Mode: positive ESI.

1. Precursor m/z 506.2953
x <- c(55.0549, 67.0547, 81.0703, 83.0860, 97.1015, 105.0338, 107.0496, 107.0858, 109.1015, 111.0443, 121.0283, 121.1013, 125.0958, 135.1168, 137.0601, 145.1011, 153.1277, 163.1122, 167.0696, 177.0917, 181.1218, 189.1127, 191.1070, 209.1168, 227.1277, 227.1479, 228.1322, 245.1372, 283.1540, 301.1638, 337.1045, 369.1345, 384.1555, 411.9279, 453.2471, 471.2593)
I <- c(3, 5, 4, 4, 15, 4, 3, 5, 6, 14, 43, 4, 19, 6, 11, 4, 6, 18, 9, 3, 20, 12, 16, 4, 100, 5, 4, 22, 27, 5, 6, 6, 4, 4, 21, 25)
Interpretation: Ion C24H44NO10+, likely [M+NH4]+ of C24H40O10; structure open. Retention time: 4.7 min.
Peaks: 67.0547 = C5H7+; 81.0703 = C6H9+; 97.1015 = C7H13+; 105.0338 = C7H5O+; 107.0858 = C8H11+; 109.1015 = C8H13+; 111.0443 = C6H7O2+; 121.0283 = C7H5O2+; 125.0958 = C8H13O+; 135.1168 = C10H15+; 137.0601 = C8H9O2+; 153.1277 = C10H17O+; 163.1122 = C11H15O+; 167.0696 = C9H11O3+; 181.1218 = C11H17O2+; 189.1127 = C9H17O4+; 191.1070 = C12H15O2+; 227.1277 = C12H19O4+; 283.1540 = C15H23O5+; 301.1638 = C15H25O6+; 453.2471 = C24H37O8+ (2 H2O + NH3 lost); 471.2593 = C24H39O9+ (H2O + NH3 lost)

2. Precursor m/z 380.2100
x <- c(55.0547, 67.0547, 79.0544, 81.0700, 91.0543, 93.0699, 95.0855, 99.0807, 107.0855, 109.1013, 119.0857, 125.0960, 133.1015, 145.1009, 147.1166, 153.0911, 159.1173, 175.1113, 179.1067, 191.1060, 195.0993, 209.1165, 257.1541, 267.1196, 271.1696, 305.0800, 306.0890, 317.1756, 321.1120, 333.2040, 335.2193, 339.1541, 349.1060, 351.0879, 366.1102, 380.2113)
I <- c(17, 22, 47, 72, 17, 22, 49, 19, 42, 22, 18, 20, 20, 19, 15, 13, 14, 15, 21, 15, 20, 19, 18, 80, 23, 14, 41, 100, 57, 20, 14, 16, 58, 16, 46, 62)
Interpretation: Low-mass fragments fit 159.1173 C12H15+, 153.0911 C9H13O2+, 147.1166 C11H15+, 145.1009 C11H13+, 133.1015 C10H13+, 125.0960 C8H13O+, 119.0857 C9H11+, 109.1013 C8H13+, 107.0855 C8H11+, 99.0807 C6H11O+, 95.0855 C7H11+, 93.0699 C7H9+, 91.0543 C7H7+, 81.0700 C6H9+, 79.0544 C6H7+, 67.0547 C5H7+, 55.0547 C4H7+. Often a marker: 91.0543 (benzyl or tropylium); isomers are possible. Formula: undetermined. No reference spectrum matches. Retention time: 4.9 min.

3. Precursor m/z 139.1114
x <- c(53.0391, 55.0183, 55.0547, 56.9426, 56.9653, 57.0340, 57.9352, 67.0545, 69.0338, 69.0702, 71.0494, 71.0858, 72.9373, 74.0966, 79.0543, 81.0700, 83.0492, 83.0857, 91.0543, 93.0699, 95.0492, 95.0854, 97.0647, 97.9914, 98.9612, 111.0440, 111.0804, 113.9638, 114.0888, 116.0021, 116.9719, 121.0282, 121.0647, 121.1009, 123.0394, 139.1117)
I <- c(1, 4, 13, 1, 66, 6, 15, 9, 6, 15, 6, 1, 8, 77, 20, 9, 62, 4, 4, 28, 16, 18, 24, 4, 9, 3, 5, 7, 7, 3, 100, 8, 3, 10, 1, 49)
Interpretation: Ion C9H15O+, likely [M+H]+ of C9H14O; structure open. Retention time: 4.7 min.

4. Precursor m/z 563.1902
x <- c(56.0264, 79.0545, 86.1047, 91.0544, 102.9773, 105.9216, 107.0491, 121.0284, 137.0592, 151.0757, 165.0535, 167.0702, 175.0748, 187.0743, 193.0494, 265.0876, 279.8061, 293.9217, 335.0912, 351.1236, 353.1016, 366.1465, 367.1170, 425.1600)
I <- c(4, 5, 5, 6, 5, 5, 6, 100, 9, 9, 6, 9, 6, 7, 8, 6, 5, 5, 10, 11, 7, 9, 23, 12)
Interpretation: Low-mass fragments fit 151.0757 C9H11O2+, 107.0491 C7H7O+, 91.0544 C7H7+, 79.0545 C6H7+. Formula: undetermined. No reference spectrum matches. Retention time: 4.6 min.

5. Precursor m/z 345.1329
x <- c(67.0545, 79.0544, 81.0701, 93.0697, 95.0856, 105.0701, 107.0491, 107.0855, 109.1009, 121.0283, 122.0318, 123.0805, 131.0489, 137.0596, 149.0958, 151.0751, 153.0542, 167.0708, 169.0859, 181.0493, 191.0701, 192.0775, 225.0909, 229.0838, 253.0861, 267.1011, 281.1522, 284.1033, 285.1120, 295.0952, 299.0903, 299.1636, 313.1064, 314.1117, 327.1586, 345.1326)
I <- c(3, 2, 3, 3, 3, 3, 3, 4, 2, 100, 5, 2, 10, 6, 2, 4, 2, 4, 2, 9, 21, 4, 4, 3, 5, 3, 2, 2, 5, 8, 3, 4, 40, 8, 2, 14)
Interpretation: Ion formula probably C19H21O6+. Retention time: 4.5 min.
Peaks: 107.0855 = C8H11+; 121.0283 = C7H5O2+; 131.0489 = C9H7O+; 137.0596 = C8H9O2+; 151.0751 = C9H11O2+ (C10H10O4 lost); 181.0493 = C9H9O4+ (C10H12O2 lost); 191.0701 = C11H11O3+ (C8H10O3 lost); 225.0909 = C15H13O2+ (C4H8O4 lost); 253.0861 = C16H13O3+ (C3H8O3 lost); 285.1120 = C17H17O4+ (C2H4O2 lost); 313.1064 = C18H17O5+ (CH4O lost); 345.1326 = precursor

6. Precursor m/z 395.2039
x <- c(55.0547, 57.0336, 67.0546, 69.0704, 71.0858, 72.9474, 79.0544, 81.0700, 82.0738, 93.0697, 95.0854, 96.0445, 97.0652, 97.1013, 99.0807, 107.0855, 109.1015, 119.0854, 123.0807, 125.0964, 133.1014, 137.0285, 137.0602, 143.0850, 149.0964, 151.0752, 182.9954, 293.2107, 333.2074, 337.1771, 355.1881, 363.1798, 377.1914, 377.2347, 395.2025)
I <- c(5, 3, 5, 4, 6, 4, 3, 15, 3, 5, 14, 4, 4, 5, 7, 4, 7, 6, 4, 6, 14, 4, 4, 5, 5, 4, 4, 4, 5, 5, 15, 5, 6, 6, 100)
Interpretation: Ion formula probably C19H32NaO7+. This ion alone may not settle the call. Retention time: 4.9 min.
Peaks: 55.0547 = C4H7+; 57.0336 = C3H5O+; 67.0546 = C5H7+; 69.0704 = C5H9+; 71.0858 = C5H11+; 79.0544 = C6H7+; 81.0700 = C6H9+; 93.0697 = C7H9+; 95.0854 = C7H11+; 97.0652 = C6H9O+; 97.1013 = C7H13+; 99.0807 = C6H11O+; 107.0855 = C8H11+; 109.1015 = C8H13+; 119.0854 = C9H11+; 123.0807 = C8H11O+; 125.0964 = C8H13O+; 133.1014 = C10H13+; 137.0602 = C8H9O2+; 143.0850 = C11H11+; 149.0964 = C10H13O+; 151.0752 = C9H11O2+; 293.2107 = C18H29O3+ (CH3NaO4 lost); 395.2025 = precursor

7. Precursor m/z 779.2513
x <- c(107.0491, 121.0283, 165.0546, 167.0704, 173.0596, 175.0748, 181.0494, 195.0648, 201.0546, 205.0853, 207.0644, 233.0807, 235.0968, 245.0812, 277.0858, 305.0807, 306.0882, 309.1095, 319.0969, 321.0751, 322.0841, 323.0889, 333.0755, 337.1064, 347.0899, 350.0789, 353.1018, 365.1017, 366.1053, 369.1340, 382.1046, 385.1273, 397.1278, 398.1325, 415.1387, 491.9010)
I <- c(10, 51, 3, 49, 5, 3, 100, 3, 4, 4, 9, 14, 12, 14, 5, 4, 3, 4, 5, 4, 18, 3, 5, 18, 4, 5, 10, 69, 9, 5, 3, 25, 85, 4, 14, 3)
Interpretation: Low-mass fragments fit 167.0704 C9H11O3+, 107.0491 C7H7O+. Formula: undetermined. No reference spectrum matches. Retention time: 4.6 min.

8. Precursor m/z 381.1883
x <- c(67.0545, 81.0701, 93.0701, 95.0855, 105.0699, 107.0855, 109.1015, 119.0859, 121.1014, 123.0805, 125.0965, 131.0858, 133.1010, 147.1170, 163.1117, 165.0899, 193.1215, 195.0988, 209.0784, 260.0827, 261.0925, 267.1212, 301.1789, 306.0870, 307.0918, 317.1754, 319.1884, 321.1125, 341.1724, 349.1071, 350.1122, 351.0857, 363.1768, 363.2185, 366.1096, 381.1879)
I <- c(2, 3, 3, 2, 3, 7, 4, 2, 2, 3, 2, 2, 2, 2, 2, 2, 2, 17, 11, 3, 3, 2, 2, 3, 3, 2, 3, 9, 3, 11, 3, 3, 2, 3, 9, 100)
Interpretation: Low-mass fragments fit 163.1117 C11H15O+, 147.1170 C11H15+, 133.1010 C10H13+, 131.0858 C10H11+, 125.0965 C8H13O+, 123.0805 C8H11O+, 121.1014 C9H13+, 119.0859 C9H11+, 109.1015 C8H13+, 107.0855 C8H11+, 105.0699 C8H9+, 95.0855 C7H11+, 93.0701 C7H9+, 81.0701 C6H9+, 67.0545 C5H7+. Formula: undetermined. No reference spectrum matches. Retention time: 4.8 min.

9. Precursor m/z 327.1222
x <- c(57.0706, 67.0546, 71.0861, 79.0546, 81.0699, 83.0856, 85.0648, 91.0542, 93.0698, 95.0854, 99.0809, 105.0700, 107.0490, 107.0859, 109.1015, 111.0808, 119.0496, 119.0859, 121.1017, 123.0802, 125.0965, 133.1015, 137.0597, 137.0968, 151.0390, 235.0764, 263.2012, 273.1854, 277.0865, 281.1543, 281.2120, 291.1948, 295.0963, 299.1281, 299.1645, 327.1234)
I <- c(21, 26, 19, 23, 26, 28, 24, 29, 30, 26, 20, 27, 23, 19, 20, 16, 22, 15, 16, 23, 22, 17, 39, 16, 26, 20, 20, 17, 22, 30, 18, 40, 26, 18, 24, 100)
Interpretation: Ion formula C19H19O5+; adduct and structure open. Retention time: 4.9 min.
Peaks: 57.0706 = C4H9+; 67.0546 = C5H7+; 71.0861 = C5H11+; 79.0546 = C6H7+; 81.0699 = C6H9+; 83.0856 = C6H11+; 85.0648 = C5H9O+; 91.0542 = C7H7+; 93.0698 = C7H9+; 95.0854 = C7H11+; 99.0809 = C6H11O+; 105.0700 = C8H9+; 107.0490 = C7H7O+; 107.0859 = C8H11+; 109.1015 = C8H13+; 111.0808 = C7H11O+; 119.0496 = C8H7O+; 119.0859 = C9H11+; 121.1017 = C9H13+; 123.0802 = C8H11O+; 125.0965 = C8H13O+; 133.1015 = C10H13+ (C9H6O5 lost); 137.0597 = C8H9O2+ (C11H10O3 lost); 137.0968 = C9H13O+ (C10H6O4 lost); 151.0390 = C8H7O3+ (C11H12O2 lost); 277.0865 = C18H13O3+ (CH6O2 lost); 295.0963 = C18H15O4+ (CH4O lost); 299.1281 = C18H19O4+ (CO lost); 327.1234 = precursor

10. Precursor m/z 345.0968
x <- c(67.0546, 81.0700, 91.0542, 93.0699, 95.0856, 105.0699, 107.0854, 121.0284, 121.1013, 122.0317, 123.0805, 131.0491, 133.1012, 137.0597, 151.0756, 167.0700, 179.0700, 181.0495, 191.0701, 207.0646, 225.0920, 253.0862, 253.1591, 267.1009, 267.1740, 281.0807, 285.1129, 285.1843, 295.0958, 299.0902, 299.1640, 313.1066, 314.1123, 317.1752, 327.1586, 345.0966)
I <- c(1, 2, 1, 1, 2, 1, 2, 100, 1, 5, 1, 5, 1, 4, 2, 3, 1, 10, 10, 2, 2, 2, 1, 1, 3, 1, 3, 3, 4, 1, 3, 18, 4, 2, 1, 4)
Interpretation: Ion formula probably C18H17O7+. Retention time: 4.5 min.
Peaks: 121.0284 = C7H5O2+; 131.0491 = C9H7O+; 181.0495 = C9H9O4+ (C9H8O3 lost); 191.0701 = C11H11O3+ (C7H6O4 lost); 345.0966 = precursor

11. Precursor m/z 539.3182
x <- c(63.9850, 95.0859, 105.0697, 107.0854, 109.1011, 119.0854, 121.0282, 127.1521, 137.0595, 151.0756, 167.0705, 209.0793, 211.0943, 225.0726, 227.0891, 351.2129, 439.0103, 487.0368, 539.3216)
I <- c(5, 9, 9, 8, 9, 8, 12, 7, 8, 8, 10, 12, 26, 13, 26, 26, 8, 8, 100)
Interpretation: Ranked ion formulas (unconfirmed): C27H48NaO9+ (77% of fragment height). The first would be C27H48O9 as [M+Na]+. If C27H48NaO9+: fragments: 351.2129 C18H32NaO5+, 227.0891 C9H16NaO5+, 225.0726 C9H14NaO5+, 211.0943 C9H16NaO4+, 209.0793 C9H14NaO4+, 167.0705 C9H11O3+, 151.0756 C9H11O2+, 137.0595 C8H9O2+, 121.0282 C7H5O2+, 119.0854 C9H11+, 109.1011 C8H13+, 107.0854 C8H11+, 105.0697 C8H9+, 95.0859 C7H11+. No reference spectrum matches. Retention time: 4.9 min.

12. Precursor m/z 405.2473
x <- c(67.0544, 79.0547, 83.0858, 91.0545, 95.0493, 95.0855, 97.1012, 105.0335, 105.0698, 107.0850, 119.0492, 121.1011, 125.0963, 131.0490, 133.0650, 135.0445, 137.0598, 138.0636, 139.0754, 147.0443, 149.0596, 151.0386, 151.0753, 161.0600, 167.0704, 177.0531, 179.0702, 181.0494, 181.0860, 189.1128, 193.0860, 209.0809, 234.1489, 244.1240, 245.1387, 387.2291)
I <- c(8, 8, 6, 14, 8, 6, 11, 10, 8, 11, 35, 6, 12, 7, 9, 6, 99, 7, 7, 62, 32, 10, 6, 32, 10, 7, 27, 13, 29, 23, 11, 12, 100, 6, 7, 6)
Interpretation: Ion formula probably C20H37O8+. This ion alone may not settle the call. Retention time: 4.5 min.
Peaks: 67.0544 = C5H7+; 79.0547 = C6H7+; 83.0858 = C6H11+; 91.0545 = C7H7+; 95.0493 = C6H7O+; 95.0855 = C7H11+; 97.1012 = C7H13+; 105.0335 = C7H5O+; 105.0698 = C8H9+; 107.0850 = C8H11+; 119.0492 = C8H7O+; 121.1011 = C9H13+; 125.0963 = C8H13O+; 131.0490 = C9H7O+; 133.0650 = C9H9O+; 135.0445 = C8H7O2+; 137.0598 = C8H9O2+; 139.0754 = C8H11O2+; 147.0443 = C9H7O2+; 149.0596 = C9H9O2+; 151.0386 = C8H7O3+; 151.0753 = C9H11O2+; 161.0600 = C10H9O2+; 167.0704 = C9H11O3+; 179.0702 = C10H11O3+; 181.0494 = C9H9O4+; 181.0860 = C10H13O3+; 189.1128 = C9H17O4+; 193.0860 = C11H13O3+; 209.0809 = C11H13O4+ (C9H24O4 lost); 245.1387 = C12H21O5+ (C8H16O3 lost)

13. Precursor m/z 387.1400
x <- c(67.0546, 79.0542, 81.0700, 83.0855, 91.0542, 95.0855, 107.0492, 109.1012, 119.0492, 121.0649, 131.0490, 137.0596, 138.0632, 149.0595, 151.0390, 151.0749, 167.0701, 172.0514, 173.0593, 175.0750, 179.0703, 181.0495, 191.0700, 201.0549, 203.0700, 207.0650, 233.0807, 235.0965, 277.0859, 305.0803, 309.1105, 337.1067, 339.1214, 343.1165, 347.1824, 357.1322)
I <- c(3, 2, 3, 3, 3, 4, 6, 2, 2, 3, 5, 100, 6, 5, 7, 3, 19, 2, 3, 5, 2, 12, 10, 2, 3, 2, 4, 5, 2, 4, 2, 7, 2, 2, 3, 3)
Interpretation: Low-mass fragments fit 107.0492 C7H7O+. Ranked ion formulas (unconfirmed): C17H27N2O4S2+ (88% of fragment height); C19H24NaO7+ (84% of fragment height). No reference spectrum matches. Retention time: 4.6 min.

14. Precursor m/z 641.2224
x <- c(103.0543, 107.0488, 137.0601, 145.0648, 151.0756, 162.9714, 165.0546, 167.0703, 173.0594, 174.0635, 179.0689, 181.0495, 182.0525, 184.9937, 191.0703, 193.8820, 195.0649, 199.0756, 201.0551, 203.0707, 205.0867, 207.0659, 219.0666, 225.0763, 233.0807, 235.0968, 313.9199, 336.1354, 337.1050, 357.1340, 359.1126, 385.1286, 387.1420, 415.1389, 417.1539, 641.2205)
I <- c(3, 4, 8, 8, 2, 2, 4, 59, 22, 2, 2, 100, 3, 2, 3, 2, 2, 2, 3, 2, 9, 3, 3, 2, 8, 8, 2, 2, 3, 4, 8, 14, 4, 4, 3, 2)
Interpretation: Ion C33H37O13+, likely [M+H]+ of C33H36O13; structure open. Likely class: Furanoid lignans. Retention time: 4.6 min.
Peaks: 137.0601 = C8H9O2+; 145.0648 = C10H9O+; 167.0703 = C9H11O3+; 173.0594 = C11H9O2+; 181.0495 = C9H9O4+; 205.0867 = C12H13O3+; 233.0807 = C13H13O4+; 235.0968 = C13H15O4+; 357.1340 = C20H21O6+; 359.1126 = C19H19O7+; 385.1286 = C21H21O7+; 641.2205 = precursor

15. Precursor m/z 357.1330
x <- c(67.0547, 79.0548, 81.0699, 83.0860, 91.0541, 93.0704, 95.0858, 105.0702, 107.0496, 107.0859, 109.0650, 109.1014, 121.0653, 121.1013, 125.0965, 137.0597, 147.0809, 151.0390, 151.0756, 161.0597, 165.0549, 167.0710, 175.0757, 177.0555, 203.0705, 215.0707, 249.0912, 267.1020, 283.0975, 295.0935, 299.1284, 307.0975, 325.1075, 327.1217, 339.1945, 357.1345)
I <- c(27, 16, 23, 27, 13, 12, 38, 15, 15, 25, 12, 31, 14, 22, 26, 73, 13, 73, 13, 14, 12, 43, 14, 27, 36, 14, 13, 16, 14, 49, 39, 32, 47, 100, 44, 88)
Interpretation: Ion formula probably C20H21O6+. Retention time: 4.9 min.
Peaks: 67.0547 = C5H7+; 79.0548 = C6H7+; 81.0699 = C6H9+; 83.0860 = C6H11+; 91.0541 = C7H7+; 93.0704 = C7H9+; 95.0858 = C7H11+; 105.0702 = C8H9+; 107.0496 = C7H7O+; 107.0859 = C8H11+; 109.0650 = C7H9O+; 109.1014 = C8H13+; 121.0653 = C8H9O+; 121.1013 = C9H13+; 125.0965 = C8H13O+; 137.0597 = C8H9O2+; 147.0809 = C10H11O+; 151.0390 = C8H7O3+; 151.0756 = C9H11O2+; 161.0597 = C10H9O2+ (C10H12O4 lost); 165.0549 = C9H9O3+ (C11H12O3 lost); 167.0710 = C9H11O3+ (C11H10O3 lost); 175.0757 = C11H11O2+ (C9H10O4 lost); 177.0555 = C10H9O3+ (C10H12O3 lost); 203.0705 = C12H11O3+ (C8H10O3 lost); 215.0707 = C13H11O3+ (C7H10O3 lost); 249.0912 = C17H13O2+ (C3H8O4 lost); 267.1020 = C17H15O3+ (C3H6O3 lost); 299.1284 = C18H19O4+ (C2H2O2 lost); 307.0975 = C19H15O4+ (CH6O2 lost); 325.1075 = C19H17O5+ (CH4O lost); 327.1217 = C19H19O5+ (CH2O lost); 357.1345 = precursor
Structure candidates for C20H20O6 [M+H]+, most likely first: Balanophonin, COc1cc(C2Oc3c(OC)cc(C=CC=O)cc3C2CO)ccc1O 0.06; CC1CC2C(=O)C=C3OCOC34Oc3cc5c(cc3C(C1C)C24)OCO5 0.04; none of these 0.90

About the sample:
Acquired on: Q Exactive
Preparation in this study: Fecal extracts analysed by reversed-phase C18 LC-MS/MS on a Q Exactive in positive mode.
Run type: medium control
Title: ONR Primary - Rat - fecal
Repository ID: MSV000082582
